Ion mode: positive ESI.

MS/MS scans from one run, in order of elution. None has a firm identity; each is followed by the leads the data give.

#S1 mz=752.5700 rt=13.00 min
1) (81.0699,1000) "C6H9+"
2) (95.0853,686) "C7H11+"
3) (105.0697,294) "C8H9+"
4) (109.1009,346) "C8H13+"
5) (131.0850,243) "C10H11+"
6) (145.1010,302)
7) (159.1165,249)
8) (173.1320,299) "C13H17+"
9) (257.2256,936) "C19H29+"
10) (274.2520,442) "C19H32N+"
11) (275.2362,308) "C19H31O+"
12) (280.2625,973) "C18H34NO+"
13) (494.3455,232) "C28H48NO6+"
14) (554.4910,660) "C37H64NO2+"
Interpretation: A weak lead: HexCer 37:4;O3, C43H77NO9, [M+H]+. A better scan would help confirm this. Estimated probability 0.55.

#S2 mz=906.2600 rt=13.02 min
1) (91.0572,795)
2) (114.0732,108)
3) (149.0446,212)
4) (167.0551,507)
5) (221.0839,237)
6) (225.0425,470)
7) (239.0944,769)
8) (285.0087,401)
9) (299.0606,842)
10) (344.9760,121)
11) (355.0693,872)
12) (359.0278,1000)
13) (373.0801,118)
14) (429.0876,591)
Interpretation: Likely siloxane background ion. Estimated probability 0.95.

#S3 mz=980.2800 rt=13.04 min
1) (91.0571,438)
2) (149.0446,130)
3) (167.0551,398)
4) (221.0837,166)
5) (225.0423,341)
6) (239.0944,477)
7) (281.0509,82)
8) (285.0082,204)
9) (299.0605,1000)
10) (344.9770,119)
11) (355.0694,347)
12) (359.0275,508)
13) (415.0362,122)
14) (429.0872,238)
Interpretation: Likely siloxane background ion. Estimated probability 0.95.

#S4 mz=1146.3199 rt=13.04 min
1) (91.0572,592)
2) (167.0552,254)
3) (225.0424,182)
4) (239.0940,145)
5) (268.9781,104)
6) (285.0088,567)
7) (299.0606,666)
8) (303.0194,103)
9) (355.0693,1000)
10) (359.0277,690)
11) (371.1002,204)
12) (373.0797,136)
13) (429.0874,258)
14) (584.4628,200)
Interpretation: Likely siloxane background ion. Estimated probability 0.95.

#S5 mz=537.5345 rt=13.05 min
1) (281.2941,316) "C18H37N2+"
2) (282.2781,1000) "C18H36NO+"
3) (299.3044,226) "C18H39N2O+"
4) (537.5350,74) "precursor"
Interpretation: [M+H]+ of C34H68N2O2; probably N-[2-(hexadecanoylamino)ethyl]hexadecanamide, CCCCCCCCCCCCCCCC(=O)NCCNC(=O)CCCCCCCCCCCCCCC or a near isomer. Likely class: Fatty Acyls. Estimated probability 0.73.
Structure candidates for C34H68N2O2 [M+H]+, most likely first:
- N-[2-(hexadecanoylamino)ethyl]hexadecanamide, CCCCCCCCCCCCCCCC(=O)NCCNC(=O)CCCCCCCCCCCCCCC: 0.73
- 2-hexyl-N-[2-(2-hexyldecanoylamino)ethyl]decanamide, CCCCCCCCC(CCCCCC)C(=O)NCCNC(=O)C(CCCCCC)CCCCCCCC: 0.04
- not listed: 0.23

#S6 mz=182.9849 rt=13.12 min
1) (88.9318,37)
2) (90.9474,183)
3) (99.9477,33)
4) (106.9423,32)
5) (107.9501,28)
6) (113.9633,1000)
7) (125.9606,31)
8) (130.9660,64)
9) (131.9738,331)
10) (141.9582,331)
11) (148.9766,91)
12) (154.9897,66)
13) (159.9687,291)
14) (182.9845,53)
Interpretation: Likely inorganic or metal-containing ion. Estimated probability 0.80.

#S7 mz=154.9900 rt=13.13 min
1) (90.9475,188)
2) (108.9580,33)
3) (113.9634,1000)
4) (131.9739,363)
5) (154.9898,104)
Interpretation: Likely inorganic or metal-containing ion. Estimated probability 0.80.

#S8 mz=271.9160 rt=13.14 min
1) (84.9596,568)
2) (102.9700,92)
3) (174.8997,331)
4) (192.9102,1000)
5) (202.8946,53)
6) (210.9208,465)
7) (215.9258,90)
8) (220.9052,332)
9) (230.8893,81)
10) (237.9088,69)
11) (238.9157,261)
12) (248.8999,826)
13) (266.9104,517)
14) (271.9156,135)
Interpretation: Likely inorganic or metal-containing ion. Estimated probability 0.80.
